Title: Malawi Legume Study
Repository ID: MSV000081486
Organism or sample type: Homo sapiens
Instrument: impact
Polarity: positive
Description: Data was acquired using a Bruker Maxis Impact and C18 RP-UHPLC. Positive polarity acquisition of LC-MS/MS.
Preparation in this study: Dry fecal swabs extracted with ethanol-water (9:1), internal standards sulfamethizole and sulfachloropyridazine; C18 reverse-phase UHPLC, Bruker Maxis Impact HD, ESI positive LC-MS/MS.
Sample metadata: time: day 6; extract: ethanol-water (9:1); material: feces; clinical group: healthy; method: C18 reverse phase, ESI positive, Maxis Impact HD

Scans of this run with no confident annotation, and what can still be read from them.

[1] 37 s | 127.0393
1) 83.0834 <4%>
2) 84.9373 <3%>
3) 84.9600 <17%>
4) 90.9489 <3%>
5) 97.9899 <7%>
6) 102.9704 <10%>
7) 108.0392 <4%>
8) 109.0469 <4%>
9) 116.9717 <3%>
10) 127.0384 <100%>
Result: The ion is C6H7O3+. This scan alone may not settle the call.

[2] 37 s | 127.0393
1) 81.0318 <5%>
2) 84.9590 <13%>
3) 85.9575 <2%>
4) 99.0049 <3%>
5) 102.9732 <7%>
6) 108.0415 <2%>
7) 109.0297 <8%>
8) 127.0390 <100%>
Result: The ion is C6H7O3+.

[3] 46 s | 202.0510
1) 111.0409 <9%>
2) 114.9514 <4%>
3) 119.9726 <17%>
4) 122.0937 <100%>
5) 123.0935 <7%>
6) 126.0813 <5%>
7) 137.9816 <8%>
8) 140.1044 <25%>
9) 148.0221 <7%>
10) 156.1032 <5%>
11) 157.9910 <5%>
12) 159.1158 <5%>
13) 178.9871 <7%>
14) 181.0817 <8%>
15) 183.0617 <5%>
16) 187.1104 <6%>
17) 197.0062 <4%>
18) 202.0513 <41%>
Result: Likely Cyclamate, O=S(=O)(O)NC1CCCCC1 (C6H13NO3S, [M+Na]+). This scan alone may not settle the call. Estimated probability 0.79.
Peak formulas, by exact mass: 202.0513 C6H13NNaO3S+ (precursor) | 122.0937 C6H13NNa+ loss of SO3 | 111.0409 C4H8NaO2+ loss of C2H5NOS
Ranked candidates for C6H13NO3S [M+Na]+: 0.79 Cyclamate, O=S(=O)(O)NC1CCCCC1 | 0.21 something else

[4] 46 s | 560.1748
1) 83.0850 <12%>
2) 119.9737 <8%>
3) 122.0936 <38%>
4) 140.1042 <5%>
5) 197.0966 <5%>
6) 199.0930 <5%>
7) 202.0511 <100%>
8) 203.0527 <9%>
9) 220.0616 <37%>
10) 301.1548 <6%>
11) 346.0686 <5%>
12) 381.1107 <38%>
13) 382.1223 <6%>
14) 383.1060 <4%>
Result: Fragments with one fitting formula: 83.0850 C6H11+. Formula candidates: C25H31NNaO12+ (score 0.15, explains 90%).

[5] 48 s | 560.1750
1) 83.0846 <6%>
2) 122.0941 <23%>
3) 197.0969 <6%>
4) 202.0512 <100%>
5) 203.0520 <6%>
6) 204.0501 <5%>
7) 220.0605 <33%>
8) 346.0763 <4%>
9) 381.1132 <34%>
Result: Fragments with one fitting formula: 83.0846 C6H11+. Formula candidates: C25H31NNaO12+ (score 0.10, explains 91%).

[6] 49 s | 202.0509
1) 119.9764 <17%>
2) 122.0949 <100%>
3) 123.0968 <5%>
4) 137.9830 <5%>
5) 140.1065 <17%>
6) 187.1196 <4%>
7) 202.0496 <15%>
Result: [M+Na]+ of C6H13NO3S; best candidate, uncertain: Cyclamate, O=S(=O)(O)NC1CCCCC1. This scan alone may not settle the call. Estimated probability 0.59.
Peak formulas, by exact mass: 202.0496 C6H13NNaO3S+ (precursor) | 122.0949 C6H13NNa+ loss of SO3
Ranked candidates for C6H13NO3S [M+Na]+: 0.59 Cyclamate, O=S(=O)(O)NC1CCCCC1 | 0.41 something else

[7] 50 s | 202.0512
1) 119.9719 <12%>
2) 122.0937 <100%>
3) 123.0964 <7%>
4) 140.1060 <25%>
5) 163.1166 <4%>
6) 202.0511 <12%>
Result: [M+Na]+ of C6H13NO3S; best candidate, uncertain: Cyclamate, O=S(=O)(O)NC1CCCCC1. This scan alone may not settle the call. Estimated probability 0.59.
Peak formulas, by exact mass: 202.0511 C6H13NNaO3S+ (precursor) | 122.0937 C6H13NNa+ loss of SO3
Ranked candidates for C6H13NO3S [M+Na]+: 0.59 Cyclamate, O=S(=O)(O)NC1CCCCC1 | 0.41 something else

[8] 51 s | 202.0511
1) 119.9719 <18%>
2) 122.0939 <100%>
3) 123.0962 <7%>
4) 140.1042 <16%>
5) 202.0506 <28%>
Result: Likely Cyclamate, O=S(=O)(O)NC1CCCCC1 (C6H13NO3S, [M+Na]+). Class: Organic sulfuric acids and derivatives. This scan alone may not settle the call. Estimated probability 0.73.
Peak formulas, by exact mass: 202.0506 C6H13NNaO3S+ (precursor) | 122.0939 C6H13NNa+ loss of SO3
Ranked candidates for C6H13NO3S [M+Na]+: 0.73 Cyclamate, O=S(=O)(O)NC1CCCCC1 | 0.27 something else

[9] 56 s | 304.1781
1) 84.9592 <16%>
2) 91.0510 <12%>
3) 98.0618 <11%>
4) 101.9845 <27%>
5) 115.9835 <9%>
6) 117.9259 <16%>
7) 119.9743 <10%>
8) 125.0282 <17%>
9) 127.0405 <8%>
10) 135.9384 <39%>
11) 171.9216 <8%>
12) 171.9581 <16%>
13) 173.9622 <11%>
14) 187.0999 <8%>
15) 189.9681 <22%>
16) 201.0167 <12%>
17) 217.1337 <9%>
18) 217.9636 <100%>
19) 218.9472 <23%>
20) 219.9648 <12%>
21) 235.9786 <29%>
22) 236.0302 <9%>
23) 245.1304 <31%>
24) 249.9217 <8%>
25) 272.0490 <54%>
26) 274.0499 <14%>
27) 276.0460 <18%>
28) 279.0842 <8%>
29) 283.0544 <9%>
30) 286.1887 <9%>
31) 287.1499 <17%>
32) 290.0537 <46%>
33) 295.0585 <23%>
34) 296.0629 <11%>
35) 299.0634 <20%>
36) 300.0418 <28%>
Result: Neutral losses: NH3 to 287.1499. Fragments with one fitting formula: 98.0618 C5H8NO+.

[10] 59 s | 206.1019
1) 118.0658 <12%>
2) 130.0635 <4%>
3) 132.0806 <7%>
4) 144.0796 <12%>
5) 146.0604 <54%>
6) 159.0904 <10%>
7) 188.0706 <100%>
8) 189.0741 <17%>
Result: Not annotated.

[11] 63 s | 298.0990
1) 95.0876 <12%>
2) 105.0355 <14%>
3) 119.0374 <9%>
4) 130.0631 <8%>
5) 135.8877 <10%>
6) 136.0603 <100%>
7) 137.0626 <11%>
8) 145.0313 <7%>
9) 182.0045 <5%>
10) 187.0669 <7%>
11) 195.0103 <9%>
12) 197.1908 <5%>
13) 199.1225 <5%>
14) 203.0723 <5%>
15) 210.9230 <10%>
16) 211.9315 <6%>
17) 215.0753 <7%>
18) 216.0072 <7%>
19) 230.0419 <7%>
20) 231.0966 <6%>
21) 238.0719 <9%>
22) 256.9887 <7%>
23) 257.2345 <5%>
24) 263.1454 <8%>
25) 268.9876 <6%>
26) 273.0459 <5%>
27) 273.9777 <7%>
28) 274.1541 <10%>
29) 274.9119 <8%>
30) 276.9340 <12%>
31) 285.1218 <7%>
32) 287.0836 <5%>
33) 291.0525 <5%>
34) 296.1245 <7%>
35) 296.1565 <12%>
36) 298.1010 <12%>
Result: [M+H]+ of C11H15N5O3S; best candidate, uncertain: 5'-methylthioadenosine, CSCC1OC(n2cnc3c(N)ncnc32)C(O)C1O. This scan alone may not settle the call. Estimated probability 0.53.
Peak formulas, by exact mass: 145.0313 C6H9O2S+ loss of C5H7N5O | 136.0603 C5H6N5+ loss of C6H10O3S
Ranked candidates for C11H15N5O3S [M+H]+: 0.53 5'-methylthioadenosine, CSCC1OC(n2cnc3c(N)ncnc32)C(O)C1O | 0.10 CSC1C(O)C(CO)OC1n1cnc2c(N)ncnc21 | 0.04 CC1(n2cnc3c(N)ncnc32)OC(CO)C(O)C1S | 0.33 something else

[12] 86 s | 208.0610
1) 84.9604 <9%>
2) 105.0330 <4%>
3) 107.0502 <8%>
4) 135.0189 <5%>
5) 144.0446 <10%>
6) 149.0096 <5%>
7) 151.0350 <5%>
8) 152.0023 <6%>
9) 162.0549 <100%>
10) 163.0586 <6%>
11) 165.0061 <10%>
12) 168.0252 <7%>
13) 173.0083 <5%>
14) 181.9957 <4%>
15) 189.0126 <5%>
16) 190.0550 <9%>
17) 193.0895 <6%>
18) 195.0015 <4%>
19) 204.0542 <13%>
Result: C10H10NO4+; most likely C10H9NO4 as [M+H]+. No structure assigned. Estimated probability 0.80.
Peak formulas, by exact mass: 162.0549 C9H8NO2+ loss of CH2O2 | 144.0446 C9H6NO+ loss of CH2O2 + H2O | 107.0502 C7H7O+ loss of C3H3NO3 | 105.0330 C7H5O+ loss of C3H5NO3

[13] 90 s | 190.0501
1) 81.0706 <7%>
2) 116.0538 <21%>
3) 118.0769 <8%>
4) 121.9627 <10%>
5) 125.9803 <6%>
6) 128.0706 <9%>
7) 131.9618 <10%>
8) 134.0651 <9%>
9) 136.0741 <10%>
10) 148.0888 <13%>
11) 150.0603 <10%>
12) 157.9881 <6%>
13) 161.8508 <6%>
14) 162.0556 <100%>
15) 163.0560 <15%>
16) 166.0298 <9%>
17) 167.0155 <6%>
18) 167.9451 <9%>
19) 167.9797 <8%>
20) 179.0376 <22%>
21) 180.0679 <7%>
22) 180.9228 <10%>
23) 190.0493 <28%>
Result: C10H8NO3+; most likely C10H7NO3 as [M+H]+. No structure assigned. Estimated probability 0.90.
Peak formulas, by exact mass: 190.0493 C10H8NO3+ (precursor) | 162.0556 C9H8NO2+ loss of CO
Ranked candidates for C10H7NO3 [M+H]+: 0.33 Kynurenic acid, O=C(O)c1cc(=O)c2ccccc2[nH]1 | 0.67 something else

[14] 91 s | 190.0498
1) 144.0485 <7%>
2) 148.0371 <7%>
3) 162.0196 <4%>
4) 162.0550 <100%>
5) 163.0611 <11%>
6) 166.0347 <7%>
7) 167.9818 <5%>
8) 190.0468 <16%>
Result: C10H8NO3+; most likely C10H7NO3 as [M+H]+. No structure assigned. This scan alone may not settle the call. Estimated probability 0.93.
Peak formulas, by exact mass: 162.0550 C9H8NO2+ loss of CO
Ranked candidates for C10H7NO3 [M+H]+: 0.45 Kynurenic acid, O=C(O)c1cc(=O)c2ccccc2[nH]1 | 0.06 8-hydroxy-2-quinolinecarboxylic acid, O=C(O)c1ccc2cccc(O)c2n1 | 0.49 something else

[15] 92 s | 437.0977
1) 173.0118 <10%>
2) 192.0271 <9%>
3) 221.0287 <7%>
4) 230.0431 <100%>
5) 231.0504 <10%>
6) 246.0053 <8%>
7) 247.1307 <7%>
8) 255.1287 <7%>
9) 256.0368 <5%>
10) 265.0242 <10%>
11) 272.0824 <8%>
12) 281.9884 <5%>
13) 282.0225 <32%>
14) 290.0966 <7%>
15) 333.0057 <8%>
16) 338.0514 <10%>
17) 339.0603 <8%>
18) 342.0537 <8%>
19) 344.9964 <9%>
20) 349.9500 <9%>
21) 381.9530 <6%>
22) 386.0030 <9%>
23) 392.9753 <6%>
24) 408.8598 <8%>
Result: Tentative composition C20H18N2NaO8+. This scan alone may not settle the call. Estimated probability 0.86.

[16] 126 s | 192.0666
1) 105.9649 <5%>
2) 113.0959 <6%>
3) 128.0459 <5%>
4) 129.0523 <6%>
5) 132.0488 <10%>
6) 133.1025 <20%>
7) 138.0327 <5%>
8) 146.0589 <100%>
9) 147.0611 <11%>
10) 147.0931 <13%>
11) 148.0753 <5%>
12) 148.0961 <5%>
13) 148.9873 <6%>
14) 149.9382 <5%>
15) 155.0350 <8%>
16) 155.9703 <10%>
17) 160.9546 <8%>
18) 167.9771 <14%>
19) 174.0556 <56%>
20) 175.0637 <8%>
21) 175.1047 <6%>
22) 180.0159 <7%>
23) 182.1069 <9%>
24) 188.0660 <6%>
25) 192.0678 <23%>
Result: C10H10NO3+; most likely C10H9NO3 as [M+H]+. No structure assigned. This scan alone may not settle the call. Estimated probability 0.92.
Peak formulas, by exact mass: 174.0556 C10H8NO2+ loss of H2O | 148.0753 C9H10NO+ loss of CO2 | 146.0589 C9H8NO+ loss of CH2O2
Ranked candidates for C10H9NO3 [M+H]+: 0.35 (2-oxo-2,3-dihydro-1H-indol-3-yl)acetic acid, O=C(O)CC1C(O)=Nc2ccccc21 | 0.65 something else
